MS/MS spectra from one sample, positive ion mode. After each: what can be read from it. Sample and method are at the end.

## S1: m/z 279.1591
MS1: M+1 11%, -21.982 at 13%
57.070(42)(C4H9+)  149.023(999)(C8H5O3+)
Annotation: Tentatively Dibutyl phthalate, CCCCOC(=O)c1ccccc1C(=O)OCCCC or a related isomer (C16H22O4, [M+H]+). Class: Benzene and substituted derivatives. Observed at 3.8 min. Collision energy 30.
Candidates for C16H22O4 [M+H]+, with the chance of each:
  Dibutyl phthalate, CCCCOC(=O)c1ccccc1C(=O)OCCCC 32%
  Diisobutyl phthalate, CC(C)COC(=O)c1ccccc1C(=O)OCC(C)C 9%
  Octyl hydrogen phthalate, CCCCCCCCOC(=O)c1ccccc1C(=O)O 6%
  MEHP, CCCCC(CC)COC(=O)c1ccccc1C(=O)O 3%
  other 50%

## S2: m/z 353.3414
57.070(423)(C4H9+)  69.070(999)(C5H9+)  71.086(504)(C5H11+)  81.070(433)(C6H9+)  83.086(608)(C6H11+)  85.101(263)(C6H13+)
95.085(570)(C7H11+)  97.064(263)(C6H9O+)  97.101(728)(C7H13+)  109.101(840)(C8H13+)  111.005(252)  111.117(830)(C8H15+)
121.101(345)(C9H13+)  123.117(722)(C9H15+)  137.133(517)(C10H17+)  151.148(573)(C11H19+)  298.342(280)  332.269(246)
Annotation: Ion C23H45O2+, likely [M+H]+ of C23H44O2; structure open. The spectrum may be mixed. Observed at 3.8 min. Collision energy 30.

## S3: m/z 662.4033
86.096(27)  184.073(999)(C5H15NO4P+)
Annotation: Ion C33H61NO10P+, likely [M+H]+ of C33H60NO10P; structure open. Class: Glycerophospholipids. The spectrum may be mixed. Observed at 3.8 min. Collision energy 30.

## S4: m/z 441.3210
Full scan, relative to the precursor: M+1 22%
57.070(117)(C4H9+)  59.060(160)  67.054(92)(C5H7+)  69.070(208)(C5H9+)  71.085(83)(C5H11+)  81.070(250)(C6H9+)
83.085(293)(C6H11+)  88.112(189)  95.085(442)(C7H11+)  97.065(70)(C6H9O+)  97.101(271)(C7H13+)  109.101(330)(C8H13+)
111.117(164)(C8H15+)  117.054(126)(C5H9O3+)  121.101(269)(C9H13+)  123.042(92)  123.080(87)(C8H11O+)  123.117(253)(C9H15+)
135.117(238)(C10H15+)  137.133(90)(C10H17+)  149.132(146)(C11H17+)  151.148(93)(C11H19+)  159.065(999)(C7H11O4+)  163.148(83)(C12H19+)
184.073(160)(C9H12O4+•)  247.242(164)(C18H31+)  265.252(486)(C18H33O+)  381.300(799)(C23H41O4+)
Annotation: Ion C25H45O6+, likely [M+H]+ of C25H44O6; structure open. Class: Glycerolipids. Observed at 3.8 min. Collision energy 30.

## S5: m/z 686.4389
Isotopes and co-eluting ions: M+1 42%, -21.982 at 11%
86.096(27)  184.073(999)(C5H15NO4P+)
Annotation: Likely the lipid PS O-30:4 (C36H64NO9P, [M+H]+). Observed at 3.8 min. Collision energy 30.

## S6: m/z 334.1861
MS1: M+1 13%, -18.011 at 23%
97.065(999)(C6H9O+)  101.060(573)(C5H9O2+)  105.920(378)  113.060(653)(C6H9O2+)  123.080(438)(C8H11O+)  216.758(332)
Annotation: The ion is C15H28NO7+. This scan alone may not settle the call. Observed at 3.8 min. Collision energy 30.

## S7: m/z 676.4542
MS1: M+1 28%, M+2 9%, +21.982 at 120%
86.096(29)  184.073(999)(C5H15NO4P+)  185.076(24)  676.447(30)(C35H67NO9P+ precursor)
Annotation: Ion formula probably C35H67NO9P+. Observed at 3.8 min. Collision energy 30.

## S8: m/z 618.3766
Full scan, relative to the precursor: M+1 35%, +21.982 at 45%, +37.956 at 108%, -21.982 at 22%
165.092(112)(C10H13O2+)  184.073(999)(C5H15NO4P+)  202.108(151)  216.123(111)(C10H18NO4+)  313.271(171)  325.727(113)
477.356(633)(C29H49O5+)
Annotation: Ion formula probably C31H57NO9P+. Observed at 3.8 min. Collision energy 30.

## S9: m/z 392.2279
88.112(629)(C5H14N+)  97.065(421)(C6H9O+)  113.059(378)(C6H9O2+)  149.024(999)(C8H5O3+)  150.027(418)  169.086(330)(C9H13O3+)
Annotation: Ion formula probably C18H34NO8+. This scan alone may not settle the call. The spectrum may be mixed. Observed at 3.8 min. Collision energy 30.

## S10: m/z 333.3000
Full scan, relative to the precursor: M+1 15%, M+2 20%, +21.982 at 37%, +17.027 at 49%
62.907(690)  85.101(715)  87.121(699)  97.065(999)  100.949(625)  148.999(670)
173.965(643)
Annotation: The ion is C19H41O4+. This scan alone may not settle the call. Some main peaks are unassigned, so the spectrum may be mixed. Observed at 3.8 min. Collision energy 30.

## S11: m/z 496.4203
59.061(186)  88.112(156)  89.060(921)  100.042(118)  130.029(116)  133.086(999)
166.949(123)  177.113(259)  283.175(341)(C12H27O7+)  314.938(150)  355.311(163)
Annotation: Ion C26H58NO7+, likely [M+NH4]+ of C26H54O7; structure open. The spectrum may be mixed. Observed at 3.8 min. Collision energy 30.
Candidates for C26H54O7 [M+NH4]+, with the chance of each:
  3,6,9,12,15,18-Hexaoxadotriacontan-1-ol, CCCCCCCCCCCCCCOCCOCCOCCOCCOCCOCCO 30%
  CCCCCCCCCCCCC(C)OCCOCCOCCOCCOCCOCCO (in silico) 7%
  other 63%

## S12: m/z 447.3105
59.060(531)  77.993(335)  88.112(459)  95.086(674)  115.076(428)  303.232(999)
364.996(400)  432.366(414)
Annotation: Ion formula probably C27H43O5+. This scan alone may not settle the call. The spectrum may be mixed. Observed at 3.8 min. Collision energy 30.

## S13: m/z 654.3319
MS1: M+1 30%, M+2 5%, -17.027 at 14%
184.073(247)(C5H15NO4P+)  337.024(58)  393.085(74)(C15H23O8P2+)  477.357(49)(C29H49O5+)  525.182(286)  581.242(999)(C29H43O8P2+)
582.247(81)  637.304(514)(C33H51O8P2+)  638.302(60)
Annotation: Ion formula probably C33H54NO8P2+. Observed at 3.8 min. Collision energy 30.

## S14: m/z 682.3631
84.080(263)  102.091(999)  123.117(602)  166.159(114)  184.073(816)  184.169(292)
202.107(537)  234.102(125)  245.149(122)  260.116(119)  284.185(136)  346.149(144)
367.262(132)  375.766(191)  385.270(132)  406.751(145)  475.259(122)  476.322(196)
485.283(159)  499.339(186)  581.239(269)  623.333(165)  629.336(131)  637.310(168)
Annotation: Small ions: 123.117 C9H15+, 102.091 C5H12NO+, 84.080 C5H10N+. No formula scored well. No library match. The spectrum may be mixed. Observed at 3.8 min. Collision energy 30.

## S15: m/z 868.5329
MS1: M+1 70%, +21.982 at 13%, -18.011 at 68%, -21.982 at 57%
184.073(999)(C5H15NO4P+)  185.078(26)  868.539(33)(C46H79NO12P+ precursor)
Annotation: Ion formula probably C46H79NO12P+. Observed at 3.8 min. Collision energy 30.

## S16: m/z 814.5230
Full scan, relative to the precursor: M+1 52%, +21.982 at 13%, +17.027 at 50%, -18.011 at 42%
86.096(41)(C5H12N+)  184.073(999)(C5H15NO4P+)  185.077(36)  814.528(44)(C43H77NO11P+ precursor)
Annotation: Ion formula probably C43H77NO11P+. Class: Glycerophospholipids. Observed at 3.8 min. Collision energy 30.

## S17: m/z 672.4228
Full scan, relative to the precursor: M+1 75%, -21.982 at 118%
86.097(26)  89.060(112)  123.117(37)  133.086(65)  177.112(24)  184.073(999)(C5H15NO4P+)
202.107(25)  672.423(30)(C35H63NO9P+ precursor)
Annotation: Ion C35H63NO9P+, likely [M+H]+ of C35H62NO9P; structure open. Class: Glycerophospholipids. Observed at 3.8 min. Collision energy 30.

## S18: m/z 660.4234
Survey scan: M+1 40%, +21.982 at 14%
184.073(999)(C5H15NO4P+)  185.076(21)  660.419(63)(C34H63NO9P+ precursor)
Annotation: Tentatively the lipid PS O-28:3 (C34H62NO9P, [M+H]+). This scan alone may not settle the call. Observed at 3.8 min. Collision energy 30.

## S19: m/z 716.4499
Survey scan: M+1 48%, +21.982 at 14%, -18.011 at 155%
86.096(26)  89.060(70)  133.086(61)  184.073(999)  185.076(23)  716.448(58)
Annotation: Small ions: 133.086 C6H13O3+, 89.060 C4H9O2+. No formula scored well. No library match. Observed at 3.8 min. Collision energy 30.

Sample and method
Species: Caenorhabditis elegans
Acquired on: Thermo Orbitrap ID-X Tribrid
Method: positive mode lipidomics, C18
Genotype: osm-8(dr170) mutant
Material: whole worms (day 1 adults)
Time: day 1 adult
Medium: NGM plates with OP50, 51 mM NaCl
This injection: sample source: C.Elegans tissue
Dataset: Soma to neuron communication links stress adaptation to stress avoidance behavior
